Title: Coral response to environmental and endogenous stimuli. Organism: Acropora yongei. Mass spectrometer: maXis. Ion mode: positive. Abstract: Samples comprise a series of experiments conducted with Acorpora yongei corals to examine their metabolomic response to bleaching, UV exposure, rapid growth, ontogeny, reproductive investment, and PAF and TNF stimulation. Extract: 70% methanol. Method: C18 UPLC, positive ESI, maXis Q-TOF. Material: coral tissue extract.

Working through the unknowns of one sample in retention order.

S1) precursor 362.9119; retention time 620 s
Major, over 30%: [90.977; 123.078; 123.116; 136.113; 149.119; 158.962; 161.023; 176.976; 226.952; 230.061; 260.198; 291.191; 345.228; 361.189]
Reads as inorganic or metal-containing ion. This scan alone may not settle the call.

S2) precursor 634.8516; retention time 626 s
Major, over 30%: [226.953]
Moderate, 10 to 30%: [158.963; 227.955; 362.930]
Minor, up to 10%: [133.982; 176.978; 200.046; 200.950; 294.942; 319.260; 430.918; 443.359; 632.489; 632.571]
Reads as inorganic or metal-containing ion.

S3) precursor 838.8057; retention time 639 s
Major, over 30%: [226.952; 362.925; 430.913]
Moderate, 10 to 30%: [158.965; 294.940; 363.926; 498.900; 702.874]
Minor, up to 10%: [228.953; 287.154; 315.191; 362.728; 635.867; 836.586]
Reads as salt cluster ion (C9H11N2O25Na11K+).

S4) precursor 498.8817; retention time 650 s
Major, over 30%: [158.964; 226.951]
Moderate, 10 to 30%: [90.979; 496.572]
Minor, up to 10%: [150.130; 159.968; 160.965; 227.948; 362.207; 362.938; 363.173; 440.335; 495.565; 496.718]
Reads as inorganic or metal-containing ion.

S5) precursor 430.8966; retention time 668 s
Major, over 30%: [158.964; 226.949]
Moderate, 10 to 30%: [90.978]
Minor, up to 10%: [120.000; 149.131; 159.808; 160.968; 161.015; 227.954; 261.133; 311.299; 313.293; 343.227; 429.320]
Reads as inorganic or metal-containing ion.

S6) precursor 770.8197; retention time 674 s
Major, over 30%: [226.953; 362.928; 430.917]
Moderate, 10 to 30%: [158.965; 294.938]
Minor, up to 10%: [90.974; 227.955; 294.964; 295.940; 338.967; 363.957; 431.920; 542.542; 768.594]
Reads as salt cluster ion (C9H11O22PNa10K+).

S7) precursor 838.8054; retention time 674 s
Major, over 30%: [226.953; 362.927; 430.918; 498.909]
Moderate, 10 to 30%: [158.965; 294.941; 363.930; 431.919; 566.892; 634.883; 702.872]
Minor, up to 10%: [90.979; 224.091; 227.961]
Reads as salt cluster ion (C9H11N2O25Na11K+).

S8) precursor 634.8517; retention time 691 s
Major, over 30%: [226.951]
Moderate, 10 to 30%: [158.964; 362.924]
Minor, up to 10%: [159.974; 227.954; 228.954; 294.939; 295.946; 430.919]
Reads as inorganic or metal-containing ion.

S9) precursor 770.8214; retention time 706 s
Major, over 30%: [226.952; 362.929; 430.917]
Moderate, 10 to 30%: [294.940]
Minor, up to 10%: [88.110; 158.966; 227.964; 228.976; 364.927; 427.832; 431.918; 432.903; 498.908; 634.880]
Reads as salt cluster ion (C8H13O23S2Na10+).

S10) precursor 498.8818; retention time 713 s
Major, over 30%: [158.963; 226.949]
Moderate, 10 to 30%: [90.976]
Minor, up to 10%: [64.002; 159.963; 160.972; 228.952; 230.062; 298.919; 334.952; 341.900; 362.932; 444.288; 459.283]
Reads as inorganic or metal-containing ion.

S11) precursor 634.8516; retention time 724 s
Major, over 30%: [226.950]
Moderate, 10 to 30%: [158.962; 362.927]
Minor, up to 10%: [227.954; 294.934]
Reads as inorganic or metal-containing ion.

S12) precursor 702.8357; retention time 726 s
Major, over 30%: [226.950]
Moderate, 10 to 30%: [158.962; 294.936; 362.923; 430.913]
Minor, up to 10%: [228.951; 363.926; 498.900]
Reads as salt cluster ion (C7H9N2O21Na9K+).

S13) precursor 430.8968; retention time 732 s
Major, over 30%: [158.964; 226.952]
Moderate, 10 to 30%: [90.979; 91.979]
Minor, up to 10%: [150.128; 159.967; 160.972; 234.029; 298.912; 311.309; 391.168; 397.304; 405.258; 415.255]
Reads as inorganic or metal-containing ion.

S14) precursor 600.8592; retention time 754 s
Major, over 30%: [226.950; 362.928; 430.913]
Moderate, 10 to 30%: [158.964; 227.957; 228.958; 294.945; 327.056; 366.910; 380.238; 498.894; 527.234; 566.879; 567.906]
Reads as inorganic or metal-containing ion. This scan alone may not settle the call.

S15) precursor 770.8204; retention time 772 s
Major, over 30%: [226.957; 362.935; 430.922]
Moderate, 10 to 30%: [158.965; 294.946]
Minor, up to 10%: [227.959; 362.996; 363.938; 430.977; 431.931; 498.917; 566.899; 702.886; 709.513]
Reads as salt cluster ion (C8H13O23S2Na10+). This scan alone may not settle the call.

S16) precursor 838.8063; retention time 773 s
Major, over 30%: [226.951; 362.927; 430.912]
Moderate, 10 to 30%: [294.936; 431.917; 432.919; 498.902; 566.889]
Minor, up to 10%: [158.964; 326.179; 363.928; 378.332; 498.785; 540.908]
Reads as salt cluster ion (C9H11N2O25Na11K+).

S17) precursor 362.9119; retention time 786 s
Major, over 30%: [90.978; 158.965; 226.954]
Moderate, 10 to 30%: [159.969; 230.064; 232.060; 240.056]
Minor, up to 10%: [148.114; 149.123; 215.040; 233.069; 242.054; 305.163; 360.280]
Reads as inorganic or metal-containing ion. This scan alone may not settle the call.

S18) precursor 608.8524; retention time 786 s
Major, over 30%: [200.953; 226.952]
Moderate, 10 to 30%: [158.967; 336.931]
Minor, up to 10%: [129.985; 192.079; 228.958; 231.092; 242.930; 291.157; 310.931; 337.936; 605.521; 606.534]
Reads as inorganic or metal-containing ion. This scan alone may not settle the call.

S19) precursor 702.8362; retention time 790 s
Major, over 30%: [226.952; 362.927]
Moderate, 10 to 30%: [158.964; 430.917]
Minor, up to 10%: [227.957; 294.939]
Reads as salt cluster ion (C7H9N2O21Na9K+).

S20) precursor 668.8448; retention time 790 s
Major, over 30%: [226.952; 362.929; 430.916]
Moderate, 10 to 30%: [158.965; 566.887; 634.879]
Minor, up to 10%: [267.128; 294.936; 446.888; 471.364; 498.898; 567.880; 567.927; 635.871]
Reads as inorganic or metal-containing ion.
